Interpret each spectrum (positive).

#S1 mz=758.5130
# vs (50-100%)
758.5126 [C38H69N7NaO7+ precursor]
# s (20-50%)
617.4325
# m (5-20%)
391.2670, 447.3288, 504.3507, 730.5181 [C37H69N7NaO6+ (loss of CO)]
# w (0-5%)
270.2997, 278.1848 [C13H25N3NaO2+], 334.2465, 419.4205
Call: C38H69N7NaO7+; most likely C38H69N7O7 as [M+Na]+. No structure assigned. Another ion of the same compound would help confirm this. Estimated probability 0.83. Retention 6.4 min.

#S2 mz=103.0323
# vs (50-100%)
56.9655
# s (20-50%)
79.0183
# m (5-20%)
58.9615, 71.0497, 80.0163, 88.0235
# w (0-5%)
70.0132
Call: No annotation. Retention 3.1 min.

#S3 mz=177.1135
# vs (50-100%)
177.1137 [C9H13N4+ precursor]
# s (20-50%)
136.0867 [C7H10N3+ (loss of C2H3N)], 137.0947 [C7H11N3+•], 149.0235
# m (5-20%)
93.0453 [C5H5N2+ (loss of C4H8N2)], 94.0658 [C6H8N+ (loss of C3H5N3)], 95.0608 [C5H7N2+ (loss of C4H6N2)], 122.0713 [C6H8N3+ (loss of C3H5N)], 135.0662 [C6H7N4+ (loss of C3H6)], 150.1025 [C8H12N3+ (loss of HCN)]
Call: Ion formula C9H13N4+; adduct and structure open. This scan alone may not settle the call. Estimated probability 0.96. Retention 9.4 min.

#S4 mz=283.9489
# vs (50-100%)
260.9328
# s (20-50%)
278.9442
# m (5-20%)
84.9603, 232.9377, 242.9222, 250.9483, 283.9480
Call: Reads as inorganic or metal-containing ion. Estimated probability 0.80. Retention 2.4 min.

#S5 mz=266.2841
# vs (50-100%)
266.2835 [C18H36N+ precursor]
# s (20-50%)
69.0705 [C5H9+], 69.9625
# m (5-20%)
55.0550 [C4H7+], 142.1584 [C9H20N+]
# w (0-5%)
70.9962, 83.0860 [C6H11+], 95.0254, 143.9379, 178.1441
Call: Tentative composition C18H36N+. Estimated probability 0.79. Retention 5.9 min.

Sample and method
Instrument: Q Exactive Plus
Material: backyard soil
Setting: city: Tampa
State: FL
Extract: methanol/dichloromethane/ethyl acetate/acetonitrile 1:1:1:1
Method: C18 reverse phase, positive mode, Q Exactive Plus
Dataset: Universtiy of Oklahoma USA soils 2019
